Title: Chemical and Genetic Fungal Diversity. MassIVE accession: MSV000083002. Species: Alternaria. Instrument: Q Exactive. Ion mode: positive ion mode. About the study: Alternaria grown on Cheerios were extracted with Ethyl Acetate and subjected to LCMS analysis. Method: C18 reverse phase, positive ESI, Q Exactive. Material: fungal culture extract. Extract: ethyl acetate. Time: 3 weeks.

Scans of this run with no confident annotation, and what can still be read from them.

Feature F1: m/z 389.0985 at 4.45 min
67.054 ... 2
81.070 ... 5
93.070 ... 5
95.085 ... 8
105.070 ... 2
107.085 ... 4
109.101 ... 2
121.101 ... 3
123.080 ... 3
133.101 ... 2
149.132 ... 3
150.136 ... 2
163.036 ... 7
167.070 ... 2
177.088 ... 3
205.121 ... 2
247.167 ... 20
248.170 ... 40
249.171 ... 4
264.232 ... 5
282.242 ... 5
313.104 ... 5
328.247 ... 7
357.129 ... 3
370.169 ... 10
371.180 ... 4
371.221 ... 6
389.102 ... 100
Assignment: Best ion formula, uncertain: C18H22KO7+. This ion alone may not settle the call.

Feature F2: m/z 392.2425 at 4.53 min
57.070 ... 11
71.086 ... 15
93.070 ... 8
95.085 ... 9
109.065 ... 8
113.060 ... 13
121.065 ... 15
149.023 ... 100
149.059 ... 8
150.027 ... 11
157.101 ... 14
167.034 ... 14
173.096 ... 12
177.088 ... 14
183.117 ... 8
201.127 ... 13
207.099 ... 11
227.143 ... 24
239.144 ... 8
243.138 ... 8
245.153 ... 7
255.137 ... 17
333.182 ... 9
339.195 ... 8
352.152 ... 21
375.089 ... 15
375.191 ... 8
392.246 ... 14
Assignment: Best ion formula, uncertain: C22H34NO5+. Estimated probability 0.83.

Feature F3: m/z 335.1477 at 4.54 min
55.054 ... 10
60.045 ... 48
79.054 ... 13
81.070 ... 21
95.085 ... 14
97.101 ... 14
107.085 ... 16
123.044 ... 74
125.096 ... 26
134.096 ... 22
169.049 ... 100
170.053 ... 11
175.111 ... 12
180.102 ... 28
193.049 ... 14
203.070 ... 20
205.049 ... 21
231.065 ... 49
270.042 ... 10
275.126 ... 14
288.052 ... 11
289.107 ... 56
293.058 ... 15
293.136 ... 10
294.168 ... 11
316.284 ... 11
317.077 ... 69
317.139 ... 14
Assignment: Best ion formula, uncertain: C18H23O6+. Estimated probability 0.57.

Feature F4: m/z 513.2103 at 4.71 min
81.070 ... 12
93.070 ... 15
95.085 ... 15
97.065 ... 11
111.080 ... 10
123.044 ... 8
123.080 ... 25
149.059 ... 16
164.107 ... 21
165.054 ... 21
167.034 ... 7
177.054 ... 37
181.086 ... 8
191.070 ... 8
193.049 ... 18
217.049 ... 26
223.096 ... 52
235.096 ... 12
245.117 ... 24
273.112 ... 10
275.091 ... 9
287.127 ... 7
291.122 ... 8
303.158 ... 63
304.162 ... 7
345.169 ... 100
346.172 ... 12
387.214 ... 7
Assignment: Best ion formula, uncertain: C28H33O9+. This scan alone may not settle the call. Estimated probability 0.60.
Structure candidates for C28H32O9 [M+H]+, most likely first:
- Bisvertinolone, CC=CC=CC(=O)C1=C(O)C2(C)C3C(C(=O)C=CC=CC)=C(O)C(C)=C(O)C3(C)OC2(O)C(C)(O)C1=O, p=0.19
- none of these, p=0.81

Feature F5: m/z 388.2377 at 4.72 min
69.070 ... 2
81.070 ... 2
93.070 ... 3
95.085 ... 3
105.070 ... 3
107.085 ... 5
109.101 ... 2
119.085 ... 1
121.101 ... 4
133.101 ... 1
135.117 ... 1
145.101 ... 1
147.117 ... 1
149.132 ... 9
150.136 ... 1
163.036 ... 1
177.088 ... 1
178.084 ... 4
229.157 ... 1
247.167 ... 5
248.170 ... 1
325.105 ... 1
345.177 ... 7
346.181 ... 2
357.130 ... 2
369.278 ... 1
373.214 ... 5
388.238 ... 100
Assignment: Best ion formula, uncertain: C25H30N3O+. Estimated probability 0.59.

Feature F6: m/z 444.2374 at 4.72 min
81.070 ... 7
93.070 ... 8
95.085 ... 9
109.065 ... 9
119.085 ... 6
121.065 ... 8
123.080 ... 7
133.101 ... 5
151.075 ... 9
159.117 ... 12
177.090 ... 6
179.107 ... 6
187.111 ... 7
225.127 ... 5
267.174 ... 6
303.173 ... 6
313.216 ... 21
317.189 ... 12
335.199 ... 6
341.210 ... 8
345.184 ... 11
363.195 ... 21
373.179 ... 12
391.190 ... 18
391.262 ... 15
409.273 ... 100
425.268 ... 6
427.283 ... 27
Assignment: C25H34NO6+; most likely C25H30O6 as [M+NH4]+. No structure assigned. Some main peaks are unassigned, so the spectrum may be mixed.

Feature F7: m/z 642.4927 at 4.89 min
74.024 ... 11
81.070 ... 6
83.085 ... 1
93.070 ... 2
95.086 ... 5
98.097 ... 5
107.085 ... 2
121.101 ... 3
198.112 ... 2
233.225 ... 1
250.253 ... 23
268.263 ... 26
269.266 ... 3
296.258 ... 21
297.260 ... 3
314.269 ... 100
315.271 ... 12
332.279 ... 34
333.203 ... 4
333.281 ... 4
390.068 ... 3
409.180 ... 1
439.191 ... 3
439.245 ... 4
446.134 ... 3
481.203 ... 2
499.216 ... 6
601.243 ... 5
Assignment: Best ion formula, uncertain: C36H68NO8+. Estimated probability 0.85.

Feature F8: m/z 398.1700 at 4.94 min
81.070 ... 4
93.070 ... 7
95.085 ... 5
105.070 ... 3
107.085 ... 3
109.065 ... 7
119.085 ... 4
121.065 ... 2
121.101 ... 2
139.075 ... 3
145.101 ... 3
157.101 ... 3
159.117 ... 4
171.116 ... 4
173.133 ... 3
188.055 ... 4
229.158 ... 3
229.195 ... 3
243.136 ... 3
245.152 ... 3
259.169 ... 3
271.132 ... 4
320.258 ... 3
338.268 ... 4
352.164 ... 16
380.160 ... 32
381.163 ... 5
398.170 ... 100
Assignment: Best ion formula, uncertain: C21H24N3O5+. Estimated probability 0.51.

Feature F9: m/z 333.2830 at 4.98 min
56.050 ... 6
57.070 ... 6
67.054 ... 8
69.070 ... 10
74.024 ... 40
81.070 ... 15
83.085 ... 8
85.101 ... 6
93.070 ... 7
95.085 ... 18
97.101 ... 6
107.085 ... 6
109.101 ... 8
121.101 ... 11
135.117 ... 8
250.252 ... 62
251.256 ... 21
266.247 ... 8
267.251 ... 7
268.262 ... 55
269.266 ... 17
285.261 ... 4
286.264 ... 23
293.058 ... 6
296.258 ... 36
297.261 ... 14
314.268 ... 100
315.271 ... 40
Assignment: By mass alone: 121.101 C9H13+, 109.101 C8H13+, 95.085 C7H11+, 83.085 C6H11+, 81.070 C6H9+, 74.024 C2H4NO2+, 69.070 C5H9+, 67.054 C5H7+.

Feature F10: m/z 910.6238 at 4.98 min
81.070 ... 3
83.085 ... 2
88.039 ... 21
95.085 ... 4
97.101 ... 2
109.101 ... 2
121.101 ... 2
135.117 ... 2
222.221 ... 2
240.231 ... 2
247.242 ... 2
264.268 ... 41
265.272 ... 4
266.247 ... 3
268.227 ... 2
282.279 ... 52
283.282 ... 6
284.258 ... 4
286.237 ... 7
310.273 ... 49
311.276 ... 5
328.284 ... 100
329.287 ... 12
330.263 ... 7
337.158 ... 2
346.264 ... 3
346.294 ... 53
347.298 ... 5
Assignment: Likely the lipid Hex2Cer 38:5;O2 (C50H87NO13, [M+H]+). Estimated probability 0.75.

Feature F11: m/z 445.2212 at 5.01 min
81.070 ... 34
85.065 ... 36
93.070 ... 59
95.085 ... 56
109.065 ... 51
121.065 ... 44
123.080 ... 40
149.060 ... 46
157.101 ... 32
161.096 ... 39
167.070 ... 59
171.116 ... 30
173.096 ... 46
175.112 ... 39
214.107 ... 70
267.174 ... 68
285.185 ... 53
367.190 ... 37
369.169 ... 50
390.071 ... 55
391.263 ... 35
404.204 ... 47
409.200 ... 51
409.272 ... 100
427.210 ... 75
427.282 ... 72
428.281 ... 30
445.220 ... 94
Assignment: Composition C25H33O7+; not identified further. Estimated probability 0.91.
Structure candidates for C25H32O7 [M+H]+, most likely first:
- CC12CC(O)C3C(CCC4=CC(=O)CCC43C)C1CC=C2C(=O)COC(=O)CCC(=O)O, p=0.08
- CCOC(=O)C1=C(O)C(=O)C2(CCC3C4CCC5=CC(=O)CCC5(C)C4C(O)CC32C)O1, p=0.06
- CC(=O)OCC(=O)C1CCC2C3CCC4=CC(=O)CCC4(C)C3C3CC12C(OC(C)=O)O3, p=0.06
- none of these, p=0.80

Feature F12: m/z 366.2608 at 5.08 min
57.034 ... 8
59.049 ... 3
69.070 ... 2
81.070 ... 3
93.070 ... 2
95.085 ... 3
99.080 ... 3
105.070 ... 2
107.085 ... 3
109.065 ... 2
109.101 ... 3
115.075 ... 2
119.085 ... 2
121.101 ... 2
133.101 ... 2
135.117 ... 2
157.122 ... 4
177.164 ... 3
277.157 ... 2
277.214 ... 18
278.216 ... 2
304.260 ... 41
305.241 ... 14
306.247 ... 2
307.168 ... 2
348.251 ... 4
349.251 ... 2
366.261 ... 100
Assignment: Best ion formula, uncertain: C19H37NNaO4+. Estimated probability 0.66.

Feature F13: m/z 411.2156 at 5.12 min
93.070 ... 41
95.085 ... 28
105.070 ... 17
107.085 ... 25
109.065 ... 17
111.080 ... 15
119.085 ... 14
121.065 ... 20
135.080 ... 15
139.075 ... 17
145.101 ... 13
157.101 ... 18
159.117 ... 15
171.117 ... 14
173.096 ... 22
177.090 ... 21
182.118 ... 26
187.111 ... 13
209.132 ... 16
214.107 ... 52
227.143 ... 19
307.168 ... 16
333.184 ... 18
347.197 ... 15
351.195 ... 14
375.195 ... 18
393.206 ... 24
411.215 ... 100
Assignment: Best ion formula, uncertain: C25H31O5+. Estimated probability 0.77.

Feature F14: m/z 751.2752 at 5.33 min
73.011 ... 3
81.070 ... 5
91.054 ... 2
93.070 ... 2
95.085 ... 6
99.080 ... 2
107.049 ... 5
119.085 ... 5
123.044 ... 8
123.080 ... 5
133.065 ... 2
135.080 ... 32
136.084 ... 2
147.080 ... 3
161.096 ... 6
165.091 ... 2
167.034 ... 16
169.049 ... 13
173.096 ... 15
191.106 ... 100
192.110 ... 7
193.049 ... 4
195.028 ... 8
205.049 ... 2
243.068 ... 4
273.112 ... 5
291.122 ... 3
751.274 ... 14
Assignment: Tentative formulas, best first: C31H47N2O19+ 0.56. By mass alone: 169.049 C8H9O4+, 135.080 C9H11O+, 123.080 C8H11O+, 123.044 C7H7O2+, 119.085 C9H11+, 95.085 C7H11+.

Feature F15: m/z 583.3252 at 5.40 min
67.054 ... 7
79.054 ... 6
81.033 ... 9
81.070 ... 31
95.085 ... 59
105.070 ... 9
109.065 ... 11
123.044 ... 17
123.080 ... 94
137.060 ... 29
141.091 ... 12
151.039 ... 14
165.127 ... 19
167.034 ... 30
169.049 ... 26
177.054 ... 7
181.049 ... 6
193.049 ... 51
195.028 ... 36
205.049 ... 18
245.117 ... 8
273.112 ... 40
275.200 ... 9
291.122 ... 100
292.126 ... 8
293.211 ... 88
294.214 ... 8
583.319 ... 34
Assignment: C34H47O8+; most likely C34H46O8 as [M+H]+. No structure assigned. Estimated probability 0.72.

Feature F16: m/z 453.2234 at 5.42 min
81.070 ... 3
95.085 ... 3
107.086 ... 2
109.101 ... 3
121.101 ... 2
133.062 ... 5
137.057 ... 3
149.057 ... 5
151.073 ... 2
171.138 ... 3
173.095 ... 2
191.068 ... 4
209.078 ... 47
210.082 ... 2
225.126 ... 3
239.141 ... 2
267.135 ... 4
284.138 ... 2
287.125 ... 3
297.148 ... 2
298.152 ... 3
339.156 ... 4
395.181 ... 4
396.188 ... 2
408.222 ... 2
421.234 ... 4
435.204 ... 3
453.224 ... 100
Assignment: Best ion formula, uncertain: C25H34NaO6+. Estimated probability 0.83.

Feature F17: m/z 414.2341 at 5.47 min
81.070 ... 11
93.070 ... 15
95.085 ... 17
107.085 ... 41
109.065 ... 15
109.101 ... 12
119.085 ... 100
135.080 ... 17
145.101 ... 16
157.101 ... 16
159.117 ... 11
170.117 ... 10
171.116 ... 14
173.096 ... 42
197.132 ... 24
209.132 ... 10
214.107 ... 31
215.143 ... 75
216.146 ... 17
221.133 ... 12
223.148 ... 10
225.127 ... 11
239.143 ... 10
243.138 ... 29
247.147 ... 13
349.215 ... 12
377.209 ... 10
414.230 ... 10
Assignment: Tentative formulas, best first: C17H36NO10+ 0.09. By mass alone: 157.101 C12H13+, 145.101 C11H13+, 135.080 C9H11O+, 119.085 C9H11+, 109.065 C7H9O+, 107.085 C8H11+, 95.085 C7H11+, 93.070 C7H9+.

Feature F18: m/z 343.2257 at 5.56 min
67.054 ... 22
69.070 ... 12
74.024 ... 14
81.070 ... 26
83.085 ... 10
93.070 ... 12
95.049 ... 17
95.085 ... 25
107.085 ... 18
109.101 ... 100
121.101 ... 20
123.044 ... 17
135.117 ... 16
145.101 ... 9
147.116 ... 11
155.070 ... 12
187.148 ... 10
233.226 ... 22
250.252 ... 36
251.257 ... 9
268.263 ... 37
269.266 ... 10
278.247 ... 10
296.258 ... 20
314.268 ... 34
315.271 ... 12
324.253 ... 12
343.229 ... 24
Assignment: Best ion formula, uncertain: C22H31O3+. Estimated probability 0.87.

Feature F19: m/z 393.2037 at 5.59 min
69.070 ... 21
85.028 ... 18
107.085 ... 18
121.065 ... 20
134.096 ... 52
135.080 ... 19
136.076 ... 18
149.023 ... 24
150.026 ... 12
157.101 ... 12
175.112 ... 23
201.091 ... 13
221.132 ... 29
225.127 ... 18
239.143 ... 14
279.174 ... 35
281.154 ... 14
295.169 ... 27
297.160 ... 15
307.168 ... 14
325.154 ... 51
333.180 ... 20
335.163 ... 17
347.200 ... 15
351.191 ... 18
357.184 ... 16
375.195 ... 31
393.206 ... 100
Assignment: Best ion formula, uncertain: C25H29O4+. This scan alone may not settle the call. Estimated probability 0.59.
